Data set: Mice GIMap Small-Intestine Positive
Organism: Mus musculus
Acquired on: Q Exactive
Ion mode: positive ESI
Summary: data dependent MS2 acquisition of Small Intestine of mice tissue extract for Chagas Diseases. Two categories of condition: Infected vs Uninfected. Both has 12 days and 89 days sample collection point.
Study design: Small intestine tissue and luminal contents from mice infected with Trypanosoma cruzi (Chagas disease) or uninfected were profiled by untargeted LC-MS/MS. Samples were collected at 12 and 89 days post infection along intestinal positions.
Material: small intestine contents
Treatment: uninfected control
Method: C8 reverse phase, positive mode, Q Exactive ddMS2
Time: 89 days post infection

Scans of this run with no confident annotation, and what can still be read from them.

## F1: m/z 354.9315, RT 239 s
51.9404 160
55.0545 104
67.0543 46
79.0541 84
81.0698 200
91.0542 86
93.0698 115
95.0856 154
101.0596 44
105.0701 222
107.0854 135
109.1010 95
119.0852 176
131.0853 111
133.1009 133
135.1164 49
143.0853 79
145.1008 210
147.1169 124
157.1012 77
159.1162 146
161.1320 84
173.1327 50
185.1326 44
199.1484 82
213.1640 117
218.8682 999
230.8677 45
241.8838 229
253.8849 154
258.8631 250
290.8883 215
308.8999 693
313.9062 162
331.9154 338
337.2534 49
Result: Reads as inorganic or metal-containing ion. A better scan would help confirm this.

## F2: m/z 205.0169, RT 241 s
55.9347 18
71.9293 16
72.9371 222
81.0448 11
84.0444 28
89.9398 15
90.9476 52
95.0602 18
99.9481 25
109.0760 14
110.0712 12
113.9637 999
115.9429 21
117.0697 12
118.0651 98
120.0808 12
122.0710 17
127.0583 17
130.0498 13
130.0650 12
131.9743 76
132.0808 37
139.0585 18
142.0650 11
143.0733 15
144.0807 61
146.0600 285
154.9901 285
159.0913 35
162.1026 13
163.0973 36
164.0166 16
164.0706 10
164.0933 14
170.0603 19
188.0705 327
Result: Likely iron adduct ion: FeC7H9N4+.

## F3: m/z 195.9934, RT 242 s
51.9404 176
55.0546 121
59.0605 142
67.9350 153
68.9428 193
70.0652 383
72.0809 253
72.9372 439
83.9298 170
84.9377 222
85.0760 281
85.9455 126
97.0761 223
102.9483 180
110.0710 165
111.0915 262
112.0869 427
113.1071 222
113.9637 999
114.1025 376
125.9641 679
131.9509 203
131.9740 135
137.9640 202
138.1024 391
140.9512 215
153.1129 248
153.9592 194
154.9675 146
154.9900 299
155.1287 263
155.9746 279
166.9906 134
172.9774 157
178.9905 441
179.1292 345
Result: Reads as inorganic or metal-containing ion.

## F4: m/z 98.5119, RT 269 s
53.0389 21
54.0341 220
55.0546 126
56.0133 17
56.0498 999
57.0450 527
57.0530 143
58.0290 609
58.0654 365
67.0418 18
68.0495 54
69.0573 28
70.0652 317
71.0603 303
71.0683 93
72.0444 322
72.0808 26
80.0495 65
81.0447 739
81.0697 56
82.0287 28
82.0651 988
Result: Not annotated.

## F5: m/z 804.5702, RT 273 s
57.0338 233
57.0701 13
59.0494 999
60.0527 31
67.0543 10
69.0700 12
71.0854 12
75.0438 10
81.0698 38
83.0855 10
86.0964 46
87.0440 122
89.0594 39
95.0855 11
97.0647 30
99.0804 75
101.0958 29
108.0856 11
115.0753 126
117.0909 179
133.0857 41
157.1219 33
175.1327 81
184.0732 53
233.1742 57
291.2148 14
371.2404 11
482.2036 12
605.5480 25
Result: Low-mass fragments fit 117.0909 C6H13O2+, 115.0753 C6H11O2+, 99.0804 C6H11O+, 87.0440 C4H7O2+, 59.0494 C3H7O+, 57.0338 C3H5O+.

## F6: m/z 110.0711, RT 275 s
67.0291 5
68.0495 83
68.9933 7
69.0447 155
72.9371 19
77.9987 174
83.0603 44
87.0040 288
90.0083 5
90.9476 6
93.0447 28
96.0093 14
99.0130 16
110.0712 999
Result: Ion formula probably C5H8N3+.

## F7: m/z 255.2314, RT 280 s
55.0546 272 = C4H7+
57.0701 610 = C4H9+
67.0543 249 = C5H7+
68.0496 74
69.0699 556 = C5H9+
71.0855 224 = C5H11+
81.0445 75
81.0699 293 = C6H9+
83.0855 459 = C6H11+
84.0806 80
85.0647 108 = C5H9O+
93.0699 281 = C7H9+
95.0603 90
95.0854 383 = C7H11+
97.1010 126 = C7H13+
105.0698 69 = C8H9+
107.0856 107 = C8H11+
109.1012 144 = C8H13+
110.0714 87
111.0802 90 = C7H11O+
121.1007 143 = C9H13+
125.0964 73 = C8H13O+
130.1589 999
131.0860 68
135.1164 86 = C10H15+
136.0872 73
140.8524 61
145.1008 95
146.0708 77
149.1323 116
170.0005 97
170.8273 60
173.1329 74
175.0978 71
214.1078 300
219.2103 270 = C16H27+ loss of 2 H2O
Result: Composition C16H31O2+; not identified further. Class: Fatty Acyls.

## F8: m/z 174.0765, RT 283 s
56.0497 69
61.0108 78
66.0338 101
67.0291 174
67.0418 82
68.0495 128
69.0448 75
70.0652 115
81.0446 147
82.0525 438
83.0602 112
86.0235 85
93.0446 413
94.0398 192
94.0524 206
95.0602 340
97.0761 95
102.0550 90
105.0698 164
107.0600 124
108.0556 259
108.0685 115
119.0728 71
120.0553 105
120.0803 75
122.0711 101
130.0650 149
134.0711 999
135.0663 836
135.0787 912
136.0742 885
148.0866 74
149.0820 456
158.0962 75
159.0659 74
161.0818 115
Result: Low-mass fragments fit 135.0663 C6H7N4+, 122.0711 C6H8N3+, 120.0803 C8H10N+, 120.0553 C6H6N3+, 108.0556 C5H6N3+, 107.0600 C6H7N2+, 105.0698 C8H9+, 102.0550 C4H8NO2+, 97.0761 C5H9N2+, 95.0602 C5H7N2+, 94.0398 C4H4N3+, 93.0446 C5H5N2+, 86.0235 C3H4NO2+, 83.0602 C4H7N2+, 81.0446 C4H5N2+, 70.0652 C4H8N+, 69.0448 C3H5N2+, 68.0495 C4H6N+, 67.0291 C3H3N2+, 66.0338 C4H4N+, 56.0497 C3H6N+.

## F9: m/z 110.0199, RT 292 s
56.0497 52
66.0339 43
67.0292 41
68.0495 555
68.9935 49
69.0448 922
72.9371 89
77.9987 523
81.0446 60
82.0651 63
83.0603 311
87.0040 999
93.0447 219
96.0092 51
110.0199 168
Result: No confident match or formula.

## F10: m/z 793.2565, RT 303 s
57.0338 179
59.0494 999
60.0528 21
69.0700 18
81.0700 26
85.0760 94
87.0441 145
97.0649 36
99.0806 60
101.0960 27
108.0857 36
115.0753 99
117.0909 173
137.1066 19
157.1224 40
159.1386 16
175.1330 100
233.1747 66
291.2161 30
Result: Low-mass fragments fit 117.0909 C6H13O2+, 115.0753 C6H11O2+, 99.0806 C6H11O+, 87.0441 C4H7O2+, 85.0760 C4H9N2+, 59.0494 C3H7O+, 57.0338 C3H5O+.

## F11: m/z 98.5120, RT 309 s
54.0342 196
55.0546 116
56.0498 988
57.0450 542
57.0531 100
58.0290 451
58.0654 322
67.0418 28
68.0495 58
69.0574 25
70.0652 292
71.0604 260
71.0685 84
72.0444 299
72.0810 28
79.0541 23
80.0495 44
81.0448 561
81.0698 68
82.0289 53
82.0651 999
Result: No annotation.

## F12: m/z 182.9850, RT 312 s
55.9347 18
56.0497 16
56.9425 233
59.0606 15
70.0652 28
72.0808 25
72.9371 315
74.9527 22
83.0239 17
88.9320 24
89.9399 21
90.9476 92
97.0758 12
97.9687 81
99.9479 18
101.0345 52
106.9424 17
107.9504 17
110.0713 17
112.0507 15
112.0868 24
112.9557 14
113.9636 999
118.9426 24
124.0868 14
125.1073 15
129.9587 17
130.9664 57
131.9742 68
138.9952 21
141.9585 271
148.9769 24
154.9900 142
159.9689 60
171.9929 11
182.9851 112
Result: Likely iron adduct ion: FeC5H7N2O2+.

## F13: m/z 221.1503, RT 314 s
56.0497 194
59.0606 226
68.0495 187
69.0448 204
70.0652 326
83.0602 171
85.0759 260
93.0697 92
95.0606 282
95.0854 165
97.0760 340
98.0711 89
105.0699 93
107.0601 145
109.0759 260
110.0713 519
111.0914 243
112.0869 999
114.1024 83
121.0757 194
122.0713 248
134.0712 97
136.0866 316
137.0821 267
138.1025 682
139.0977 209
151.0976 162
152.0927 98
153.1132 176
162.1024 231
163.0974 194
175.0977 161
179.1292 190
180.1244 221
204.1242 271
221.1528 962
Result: Ranked ion formulas (unconfirmed): C10H17N6+, score 0.53. Assuming C10H17N6+: peaks explained: 204.1242 C10H14N5+, 180.1244 C8H14N5+, 179.1292 C9H15N4+, 175.0977 C9H11N4+, 163.0974 C8H11N4+, 162.1024 C9H12N3+, 153.1132 C7H13N4+, 152.0927 C6H10N5+, 151.0976 C7H11N4+, 139.0977 C6H11N4+, 138.1025 C7H12N3+, 137.0821 C6H9N4+, 136.0866 C7H10N3+, 134.0712 C7H8N3+, 122.0713 C6H8N3+, 121.0757 C7H9N2+, 114.1024 C5H12N3+, 112.0869 C5H10N3+, 111.0914 C6H11N2+, 110.0713 C5H8N3+, 109.0759 C6H9N2+, 107.0601 C6H7N2+, 98.0711 C4H8N3+, 97.0760 C5H9N2+, 95.0606 C5H7N2+, 85.0759 C4H9N2+, 83.0602 C4H7N2+, 70.0652 C4H8N+, 69.0448 C3H5N2+, 68.0495 C4H6N+, 59.0606 C2H7N2+, 56.0497 C3H6N+. Precursor loses NH3 to 204.1242.

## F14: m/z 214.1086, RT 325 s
55.0546 38 = C4H7+
56.0498 73 = C3H6N+
59.0606 84 = C2H7N2+
61.0107 39
67.0541 59 = C5H7+
68.0496 46 = C4H6N+
70.0652 92 = C4H8N+
72.0810 63
81.0446 87 = C4H5N2+
81.0699 83 = C6H9+
84.0443 37
86.0965 83
88.0756 40
90.9032 200
91.0289 45 = C5H3N2+
95.0603 42 = C5H7N2+
95.0854 91
105.0445 74 = C6H5N2+
107.0603 42 = C6H7N2+
119.0606 87 = C7H7N2+ loss of C4H5N3
122.0713 112 = C6H8N3+ loss of C5H4N2
131.9298 378
132.0557 211 = C7H6N3+ loss of C4H6N2
133.0641 79 = C7H7N3+•
134.0711 140 = C7H8N3+ loss of C4H4N2
146.0714 173 = C8H8N3+ loss of C3H4N2
149.9403 200
168.1746 124
169.0971 96
172.0865 70 = C10H10N3+ loss of CH2N2
172.9565 194
173.0824 431 = C9H9N4+ loss of C2H3N
174.0902 195 = C9H10N4+•
187.0976 187 = C10H11N4+ loss of HCN
197.0817 41 = C11H9N4+ loss of NH3
214.1087 999 = C11H12N5+ (precursor)
Result: Ion formula probably C11H12N5+.

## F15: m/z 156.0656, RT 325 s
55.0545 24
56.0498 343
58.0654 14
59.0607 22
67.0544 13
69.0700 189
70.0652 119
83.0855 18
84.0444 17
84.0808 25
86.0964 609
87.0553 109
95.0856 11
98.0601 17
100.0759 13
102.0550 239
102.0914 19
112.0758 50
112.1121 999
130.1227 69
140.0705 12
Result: Ion formula probably C7H10NO3+. Much of the strong signal is not assigned to this ion.

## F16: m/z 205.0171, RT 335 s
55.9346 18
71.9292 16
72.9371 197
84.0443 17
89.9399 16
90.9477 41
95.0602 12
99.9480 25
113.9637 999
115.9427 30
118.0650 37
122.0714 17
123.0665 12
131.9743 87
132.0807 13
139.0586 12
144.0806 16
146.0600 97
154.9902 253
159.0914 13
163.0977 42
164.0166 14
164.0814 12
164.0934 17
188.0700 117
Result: Likely iron adduct ion: FeC7H9N4+.
